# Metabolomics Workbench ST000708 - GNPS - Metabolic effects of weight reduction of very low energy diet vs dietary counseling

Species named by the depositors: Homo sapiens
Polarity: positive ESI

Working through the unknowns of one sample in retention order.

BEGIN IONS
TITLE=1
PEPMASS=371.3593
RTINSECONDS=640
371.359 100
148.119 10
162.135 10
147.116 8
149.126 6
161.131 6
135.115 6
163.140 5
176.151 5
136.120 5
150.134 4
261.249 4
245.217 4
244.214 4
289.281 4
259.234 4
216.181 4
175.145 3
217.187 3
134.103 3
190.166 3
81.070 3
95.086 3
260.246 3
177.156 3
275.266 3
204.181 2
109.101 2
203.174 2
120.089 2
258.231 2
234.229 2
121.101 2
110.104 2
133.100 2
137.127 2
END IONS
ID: Small ions: 121.101 C9H13+, 109.101 C8H13+, 95.086 C7H11+, 81.070 C6H9+. Formula: undetermined. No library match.

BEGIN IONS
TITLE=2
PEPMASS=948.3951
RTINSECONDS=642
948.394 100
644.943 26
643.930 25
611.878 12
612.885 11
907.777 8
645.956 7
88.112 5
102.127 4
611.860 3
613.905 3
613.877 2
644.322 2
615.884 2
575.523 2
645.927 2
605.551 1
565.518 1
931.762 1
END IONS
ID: Small ions: 102.127 C6H16N+, 88.112 C5H14N+. Formula: undetermined. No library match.

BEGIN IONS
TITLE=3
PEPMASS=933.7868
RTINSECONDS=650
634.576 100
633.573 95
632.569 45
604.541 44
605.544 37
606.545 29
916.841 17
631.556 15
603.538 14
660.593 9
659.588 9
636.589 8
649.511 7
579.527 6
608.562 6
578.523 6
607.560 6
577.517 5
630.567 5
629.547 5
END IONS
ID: The ion is C59H106NaO6+. Likely class: Glycerolipids. Another ion of the same compound would help confirm this.
Fragment ions: 579.527 = C35H72NaO4+; 603.538 = C39H71O4+; 605.544 = C37H74NaO4+; 633.573 = C39H78NaO4+; 649.511 = C41H70NaO4+

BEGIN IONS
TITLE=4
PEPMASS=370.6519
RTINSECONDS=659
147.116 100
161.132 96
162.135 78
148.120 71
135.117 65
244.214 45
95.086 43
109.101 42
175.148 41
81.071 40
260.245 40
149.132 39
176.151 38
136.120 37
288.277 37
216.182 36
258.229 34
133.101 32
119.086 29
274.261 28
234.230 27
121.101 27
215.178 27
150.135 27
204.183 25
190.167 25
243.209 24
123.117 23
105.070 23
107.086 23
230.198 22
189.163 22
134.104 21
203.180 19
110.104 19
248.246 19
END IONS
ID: Small ions: 161.132 C12H17+, 149.132 C11H17+, 147.116 C11H15+, 135.117 C10H15+, 133.101 C10H13+, 123.117 C9H15+, 121.101 C9H13+, 119.086 C9H11+, 109.101 C8H13+, 107.086 C8H11+, 105.070 C8H9+, 95.086 C7H11+. Formula: undetermined. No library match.

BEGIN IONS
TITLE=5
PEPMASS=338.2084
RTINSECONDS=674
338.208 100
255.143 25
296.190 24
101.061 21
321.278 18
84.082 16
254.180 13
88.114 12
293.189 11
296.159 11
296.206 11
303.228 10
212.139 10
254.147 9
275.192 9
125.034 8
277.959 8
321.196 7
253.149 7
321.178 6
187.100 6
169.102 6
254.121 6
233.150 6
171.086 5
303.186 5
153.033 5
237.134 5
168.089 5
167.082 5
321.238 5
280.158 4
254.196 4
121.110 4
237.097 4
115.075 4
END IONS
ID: Small ions: 169.102 C13H13+, 101.061 C5H9O2+. Formula: undetermined. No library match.

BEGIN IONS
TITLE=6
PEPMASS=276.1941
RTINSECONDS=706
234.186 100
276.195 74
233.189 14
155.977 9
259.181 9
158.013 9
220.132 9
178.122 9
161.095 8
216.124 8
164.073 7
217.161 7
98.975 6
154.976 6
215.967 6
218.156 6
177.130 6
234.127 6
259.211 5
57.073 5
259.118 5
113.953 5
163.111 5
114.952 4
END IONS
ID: Tentative composition C17H26NO2+.
Fragment ions: 161.095 = C11H13O+ (loss of C6H13NO); 163.111 = C11H15O+ (loss of C6H11NO); 178.122 = C11H16NO+ (loss of C6H10O); 220.132 = C13H18NO2+ (loss of C4H8); 233.189 = C16H25O+ (loss of HNCO); 234.186 = C15H24NO+ (loss of C2H2O); 276.195 = precursor

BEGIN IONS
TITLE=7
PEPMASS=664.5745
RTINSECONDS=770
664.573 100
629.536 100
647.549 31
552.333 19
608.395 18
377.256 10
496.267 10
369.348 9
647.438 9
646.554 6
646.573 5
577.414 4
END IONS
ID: Precursor loses NH3 to 647.549, H2O + NH3 to 629.536. Tentative formulas, best first: C43H74N3O2+ 0.33. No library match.

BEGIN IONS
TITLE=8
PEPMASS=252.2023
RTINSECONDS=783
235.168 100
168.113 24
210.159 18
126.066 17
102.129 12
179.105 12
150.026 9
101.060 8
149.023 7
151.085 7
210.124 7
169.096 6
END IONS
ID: Formula: undetermined. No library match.
